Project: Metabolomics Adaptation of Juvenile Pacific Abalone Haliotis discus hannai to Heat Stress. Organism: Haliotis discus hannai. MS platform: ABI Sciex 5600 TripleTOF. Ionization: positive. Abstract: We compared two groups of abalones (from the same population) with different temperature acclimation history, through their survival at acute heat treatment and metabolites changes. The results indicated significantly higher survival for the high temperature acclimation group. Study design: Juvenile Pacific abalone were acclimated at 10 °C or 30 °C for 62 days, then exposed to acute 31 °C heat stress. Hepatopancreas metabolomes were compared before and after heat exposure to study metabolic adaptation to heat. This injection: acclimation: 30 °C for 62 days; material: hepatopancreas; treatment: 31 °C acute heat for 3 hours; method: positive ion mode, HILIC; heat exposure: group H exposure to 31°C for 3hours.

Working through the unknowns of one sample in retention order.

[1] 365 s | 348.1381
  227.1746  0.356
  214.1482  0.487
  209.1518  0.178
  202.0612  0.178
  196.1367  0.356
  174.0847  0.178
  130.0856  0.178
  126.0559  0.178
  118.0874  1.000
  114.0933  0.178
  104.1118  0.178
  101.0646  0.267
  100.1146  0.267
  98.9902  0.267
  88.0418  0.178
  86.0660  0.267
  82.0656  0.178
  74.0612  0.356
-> Fragments with one fitting formula: 118.0874 C5H12NO2+, 114.0933 C6H12NO+, 74.0612 C3H8NO+.

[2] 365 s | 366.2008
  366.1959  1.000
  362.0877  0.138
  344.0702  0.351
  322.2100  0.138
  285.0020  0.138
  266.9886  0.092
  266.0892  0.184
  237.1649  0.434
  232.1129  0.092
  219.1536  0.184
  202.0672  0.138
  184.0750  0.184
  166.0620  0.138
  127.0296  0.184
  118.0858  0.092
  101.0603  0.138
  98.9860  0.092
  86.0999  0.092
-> Fragments with one fitting formula: 118.0858 C5H12NO2+.

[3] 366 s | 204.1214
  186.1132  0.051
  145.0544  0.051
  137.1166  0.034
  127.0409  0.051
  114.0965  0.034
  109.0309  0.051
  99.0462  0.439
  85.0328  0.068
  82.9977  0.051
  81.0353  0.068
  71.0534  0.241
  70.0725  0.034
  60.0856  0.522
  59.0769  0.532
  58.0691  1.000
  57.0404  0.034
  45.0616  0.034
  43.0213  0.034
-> Ion formula probably C9H18NO4+. This spectrum alone may not be enough to confirm it. Some main peaks are unassigned, so the spectrum may be mixed.

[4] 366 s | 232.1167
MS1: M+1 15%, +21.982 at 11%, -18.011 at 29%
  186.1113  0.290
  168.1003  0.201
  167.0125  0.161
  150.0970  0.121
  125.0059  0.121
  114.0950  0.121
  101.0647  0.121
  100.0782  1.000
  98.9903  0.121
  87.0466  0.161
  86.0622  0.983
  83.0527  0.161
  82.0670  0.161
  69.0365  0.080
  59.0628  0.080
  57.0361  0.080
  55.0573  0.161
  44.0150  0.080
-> Ion formula probably C10H18NO5+. Some main peaks are unassigned, so the spectrum may be mixed.

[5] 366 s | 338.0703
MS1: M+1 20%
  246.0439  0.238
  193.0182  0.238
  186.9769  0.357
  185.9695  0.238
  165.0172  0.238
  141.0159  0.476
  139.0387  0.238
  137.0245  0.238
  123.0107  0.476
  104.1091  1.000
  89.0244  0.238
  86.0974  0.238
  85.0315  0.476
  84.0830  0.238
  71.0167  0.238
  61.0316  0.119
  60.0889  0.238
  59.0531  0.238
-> Fragments with one fitting formula: 104.1091 C5H14NO+, 86.0974 C5H12N+, 84.0830 C5H10N+. Possible markers: 104.1091 (choline), 86.0974 (leucine or isoleucine immonium), 84.0830 (lysine or pipecolate immonium).

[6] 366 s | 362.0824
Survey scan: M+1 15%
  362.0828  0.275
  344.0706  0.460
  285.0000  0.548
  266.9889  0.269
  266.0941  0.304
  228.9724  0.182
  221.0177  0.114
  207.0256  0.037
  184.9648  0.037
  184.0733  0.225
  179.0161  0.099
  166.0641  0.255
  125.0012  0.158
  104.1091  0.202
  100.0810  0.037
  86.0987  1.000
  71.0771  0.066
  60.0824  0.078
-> Fragments with one fitting formula: 104.1091 C5H14NO+, 86.0987 C5H12N+, 60.0824 C3H10N+. Possible markers: 104.1091 (choline).

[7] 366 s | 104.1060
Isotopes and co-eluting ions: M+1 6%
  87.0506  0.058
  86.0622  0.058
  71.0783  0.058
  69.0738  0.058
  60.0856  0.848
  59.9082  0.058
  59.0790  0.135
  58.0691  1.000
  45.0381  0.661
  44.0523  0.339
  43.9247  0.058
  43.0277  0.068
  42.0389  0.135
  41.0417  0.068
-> The ion is C5H14NO+. May be an in-source fragment. Some main peaks are unassigned, so the spectrum may be mixed.

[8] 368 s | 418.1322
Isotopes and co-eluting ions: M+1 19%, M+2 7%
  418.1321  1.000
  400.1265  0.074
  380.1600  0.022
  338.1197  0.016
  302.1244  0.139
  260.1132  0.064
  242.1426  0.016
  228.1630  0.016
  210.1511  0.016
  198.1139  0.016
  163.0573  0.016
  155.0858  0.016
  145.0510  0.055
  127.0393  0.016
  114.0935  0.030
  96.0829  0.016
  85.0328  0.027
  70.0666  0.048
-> Neutral losses: H2O to 400.1265. Fragments with one fitting formula: 114.0935 C6H12NO+, 96.0829 C6H10N+, 70.0666 C4H8N+. Possible markers: 70.0666 (proline immonium).

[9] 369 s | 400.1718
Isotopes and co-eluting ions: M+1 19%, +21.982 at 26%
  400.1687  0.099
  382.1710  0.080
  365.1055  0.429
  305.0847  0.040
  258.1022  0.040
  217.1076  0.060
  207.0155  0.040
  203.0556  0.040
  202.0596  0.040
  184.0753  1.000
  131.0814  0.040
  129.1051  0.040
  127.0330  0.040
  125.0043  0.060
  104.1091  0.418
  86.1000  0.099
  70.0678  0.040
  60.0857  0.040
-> A weak lead: LPC 7:1;O2, C15H30NO9P, [M+H]+.
Assigned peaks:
104.1091 C5H14NO+
184.0753 C5H15NO4P+
217.1076 C10H17O5+ loss of C5H14NO4P

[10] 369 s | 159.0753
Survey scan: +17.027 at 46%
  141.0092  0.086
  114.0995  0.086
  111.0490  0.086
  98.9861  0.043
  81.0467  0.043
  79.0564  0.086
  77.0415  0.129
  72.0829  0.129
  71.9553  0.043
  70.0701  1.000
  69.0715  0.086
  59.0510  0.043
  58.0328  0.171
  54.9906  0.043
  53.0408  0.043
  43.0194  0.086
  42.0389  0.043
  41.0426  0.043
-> No confident match or formula.

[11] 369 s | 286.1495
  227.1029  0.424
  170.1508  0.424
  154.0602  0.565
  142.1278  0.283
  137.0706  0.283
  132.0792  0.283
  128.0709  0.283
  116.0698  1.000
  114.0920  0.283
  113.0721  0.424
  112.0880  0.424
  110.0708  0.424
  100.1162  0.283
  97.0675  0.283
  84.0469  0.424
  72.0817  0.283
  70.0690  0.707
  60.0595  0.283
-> Ion formula probably C11H20N5O4+. This spectrum alone may not be enough to confirm it.

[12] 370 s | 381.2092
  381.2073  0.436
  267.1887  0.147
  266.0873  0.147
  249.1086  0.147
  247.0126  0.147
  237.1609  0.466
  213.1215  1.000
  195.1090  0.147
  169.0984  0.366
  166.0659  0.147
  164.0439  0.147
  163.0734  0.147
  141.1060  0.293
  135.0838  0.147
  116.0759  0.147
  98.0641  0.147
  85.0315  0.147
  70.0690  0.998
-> Ion formula probably C18H29N4O5+.

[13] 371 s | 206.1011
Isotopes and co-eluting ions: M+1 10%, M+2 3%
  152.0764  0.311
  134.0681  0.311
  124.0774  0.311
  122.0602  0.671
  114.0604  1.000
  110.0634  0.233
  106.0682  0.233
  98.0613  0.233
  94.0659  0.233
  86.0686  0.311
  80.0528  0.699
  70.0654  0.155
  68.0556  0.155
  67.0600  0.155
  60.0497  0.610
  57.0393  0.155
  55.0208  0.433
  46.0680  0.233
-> Ion formula probably C8H16NO5+. This spectrum alone may not be enough to confirm it. Some main peaks are unassigned, so the spectrum may be mixed.

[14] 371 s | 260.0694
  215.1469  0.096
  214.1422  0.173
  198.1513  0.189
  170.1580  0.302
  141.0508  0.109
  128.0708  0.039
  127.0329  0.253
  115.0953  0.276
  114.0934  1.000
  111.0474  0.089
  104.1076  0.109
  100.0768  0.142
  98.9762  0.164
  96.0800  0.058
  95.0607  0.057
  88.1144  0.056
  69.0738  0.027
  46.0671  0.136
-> Fragments with one fitting formula: 114.0934 C6H12NO+, 46.0671 C2H8N+.

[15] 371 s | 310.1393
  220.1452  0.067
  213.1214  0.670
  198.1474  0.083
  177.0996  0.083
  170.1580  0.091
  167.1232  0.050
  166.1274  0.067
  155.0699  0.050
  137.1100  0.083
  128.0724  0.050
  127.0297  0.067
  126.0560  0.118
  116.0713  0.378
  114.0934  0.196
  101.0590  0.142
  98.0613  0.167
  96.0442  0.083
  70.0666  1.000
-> Fragments with one fitting formula: 137.1100 C8H13N2+, 116.0713 C5H10NO2+, 114.0934 C6H12NO+, 70.0666 C4H8N+. Possible markers: 70.0666 (proline immonium).

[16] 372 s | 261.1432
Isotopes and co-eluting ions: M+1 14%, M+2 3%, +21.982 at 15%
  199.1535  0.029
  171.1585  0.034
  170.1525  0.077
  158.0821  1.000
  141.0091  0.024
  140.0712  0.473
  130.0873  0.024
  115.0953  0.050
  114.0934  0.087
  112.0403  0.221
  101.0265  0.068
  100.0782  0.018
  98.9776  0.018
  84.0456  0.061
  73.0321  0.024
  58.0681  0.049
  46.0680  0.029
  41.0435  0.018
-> C11H21N2O5+; most likely C11H20N2O5 as [M+H]+. No structure assigned.
Chance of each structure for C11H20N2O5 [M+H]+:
C[N+](C)(CCCNC(=O)CCC(=O)O)CC(=O)[O-] (in silico), p=9%
O=C(O)CCCNC(=O)CCC(=O)NCCCO (in silico), p=4%
not listed, p=87%
Assigned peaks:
84.0456 C4H6NO+ loss of C7H15NO4
112.0403 C5H6NO2+ loss of C6H15NO3
114.0934 C6H12NO+ loss of C5H9NO4
140.0712 C7H10NO2+ loss of C4H11NO3
158.0821 C7H12NO3+ loss of C4H9NO2

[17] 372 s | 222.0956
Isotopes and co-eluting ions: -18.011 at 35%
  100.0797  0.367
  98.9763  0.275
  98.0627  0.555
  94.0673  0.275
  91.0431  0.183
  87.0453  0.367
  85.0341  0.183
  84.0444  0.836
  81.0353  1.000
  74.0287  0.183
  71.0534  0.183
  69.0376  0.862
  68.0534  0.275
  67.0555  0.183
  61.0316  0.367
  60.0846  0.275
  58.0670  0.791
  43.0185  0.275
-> Ion formula probably C8H16NO6+.
Chance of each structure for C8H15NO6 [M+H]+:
N-Acetyl-D-Mannosamine, CC(=O)NC(C=O)C(O)C(O)C(O)CO, p=7%
N-Acetyl-glucopyranosylamine, CC(=O)NC1OC(CO)C(O)C(O)C1O, p=4%
NC(=O)CC1OC(CO)C(O)C(O)C1O, p=3%
not listed, p=86%
Assigned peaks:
43.0185 C2H3O+ loss of C6H13NO5
58.0670 C3H8N+ loss of C5H8O6
67.0555 C5H7+ loss of C3H9NO6
81.0353 C5H5O+ loss of C3H11NO5
84.0444 C4H6NO+ loss of C4H10O5
87.0453 C4H7O2+ loss of C4H9NO4
94.0673 C6H8N+ loss of C2H8O6

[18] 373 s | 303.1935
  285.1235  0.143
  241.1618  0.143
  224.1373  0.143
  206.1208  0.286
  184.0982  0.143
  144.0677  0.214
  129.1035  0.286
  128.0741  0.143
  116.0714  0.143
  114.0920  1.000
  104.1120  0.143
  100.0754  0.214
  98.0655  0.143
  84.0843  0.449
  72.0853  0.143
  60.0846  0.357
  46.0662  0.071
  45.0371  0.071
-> Fragments with one fitting formula: 116.0714 C5H10NO2+, 46.0662 C2H8N+.

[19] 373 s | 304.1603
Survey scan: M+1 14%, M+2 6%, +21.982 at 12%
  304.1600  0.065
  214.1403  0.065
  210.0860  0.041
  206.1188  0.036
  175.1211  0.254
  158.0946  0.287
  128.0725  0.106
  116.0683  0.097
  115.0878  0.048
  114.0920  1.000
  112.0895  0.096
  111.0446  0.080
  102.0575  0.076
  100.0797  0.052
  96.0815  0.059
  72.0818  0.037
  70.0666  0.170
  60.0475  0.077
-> Neutral losses: C5H7NO3 to 175.1211. Fragments with one fitting formula: 70.0666 C4H8N+. Possible markers: 70.0666 (proline immonium).

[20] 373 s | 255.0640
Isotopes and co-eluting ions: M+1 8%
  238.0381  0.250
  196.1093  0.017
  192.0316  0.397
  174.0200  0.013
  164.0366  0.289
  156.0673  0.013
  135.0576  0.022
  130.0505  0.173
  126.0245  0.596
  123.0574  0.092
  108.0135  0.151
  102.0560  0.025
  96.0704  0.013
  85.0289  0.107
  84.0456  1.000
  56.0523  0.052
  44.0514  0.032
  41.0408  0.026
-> [M+H]+ of C7H14N2O6S, probably Glutaurine, NC(CCC(=O)NCCS(=O)(=O)O)C(=O)O.
Chance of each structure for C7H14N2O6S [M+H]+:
Glutaurine, NC(CCC(=O)NCCS(=O)(=O)O)C(=O)O, p=76%
5-amino-5-oxo-2-(2-sulfoethylamino)pentanoic acid, NC(=O)CCC(NCCS(=O)(=O)O)C(=O)O, p=5%
not listed, p=19%
Assigned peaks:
84.0456 C4H6NO+ loss of C3H9NO5S
85.0289 C4H5O2+ loss of C3H10N2O4S
108.0135 C2H6NO2S+ loss of C5H9NO4
123.0574 C6H7N2O+ loss of CH8O5S
126.0245 C2H8NO3S+ loss of C5H7NO3
130.0505 C5H8NO3+ loss of C2H7NO3S
238.0381 C7H12NO6S+ loss of NH3

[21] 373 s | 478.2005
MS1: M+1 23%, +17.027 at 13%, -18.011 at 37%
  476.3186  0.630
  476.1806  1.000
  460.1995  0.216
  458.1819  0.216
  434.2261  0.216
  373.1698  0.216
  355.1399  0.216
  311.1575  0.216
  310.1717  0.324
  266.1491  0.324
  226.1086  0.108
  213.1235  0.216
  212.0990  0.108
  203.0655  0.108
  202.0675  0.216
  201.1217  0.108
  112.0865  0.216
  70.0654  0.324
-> Fragments with one fitting formula: 70.0654 C4H8N+. Possible markers: 70.0654 (proline immonium).

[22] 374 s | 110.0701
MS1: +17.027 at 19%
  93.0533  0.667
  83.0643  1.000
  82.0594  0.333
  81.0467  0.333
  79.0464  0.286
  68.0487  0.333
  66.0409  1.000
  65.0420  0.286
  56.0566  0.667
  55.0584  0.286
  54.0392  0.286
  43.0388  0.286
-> The ion is C5H8N3+. May be an in-source fragment. Some main peaks are unassigned, so the spectrum may be mixed.

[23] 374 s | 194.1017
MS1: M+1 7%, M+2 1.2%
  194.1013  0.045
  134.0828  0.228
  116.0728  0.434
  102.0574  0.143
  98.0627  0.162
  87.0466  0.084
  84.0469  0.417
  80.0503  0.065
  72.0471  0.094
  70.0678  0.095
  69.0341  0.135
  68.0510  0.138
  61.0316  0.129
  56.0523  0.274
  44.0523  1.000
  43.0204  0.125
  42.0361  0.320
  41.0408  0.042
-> Ion formula probably C7H16NO5+. This spectrum alone may not be enough to confirm it. Some main peaks are unassigned, so the spectrum may be mixed.

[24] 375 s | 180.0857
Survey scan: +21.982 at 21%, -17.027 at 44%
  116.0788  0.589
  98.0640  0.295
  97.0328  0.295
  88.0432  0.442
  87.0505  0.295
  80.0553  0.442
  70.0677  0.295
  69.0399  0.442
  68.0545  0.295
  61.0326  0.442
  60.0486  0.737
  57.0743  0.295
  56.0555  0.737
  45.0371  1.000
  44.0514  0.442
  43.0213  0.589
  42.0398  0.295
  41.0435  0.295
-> Ion formula probably C6H14NO5+. This spectrum alone may not be enough to confirm it. Some main peaks are unassigned, so the spectrum may be mixed.

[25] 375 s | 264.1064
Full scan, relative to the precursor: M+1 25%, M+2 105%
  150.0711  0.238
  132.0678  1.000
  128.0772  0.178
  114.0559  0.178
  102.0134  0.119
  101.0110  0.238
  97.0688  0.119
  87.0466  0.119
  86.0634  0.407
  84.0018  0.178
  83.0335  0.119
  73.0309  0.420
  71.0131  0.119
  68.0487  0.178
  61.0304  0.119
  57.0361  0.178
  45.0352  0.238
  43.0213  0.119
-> Neutral losses: C5H8O4 to 132.0678, C8H13NO5 to 61.0304. Fragments with one fitting formula: 114.0559 C5H8NO2+, 71.0131 C3H3O2+, 61.0304 C2H5O2+, 45.0352 C2H5O+.
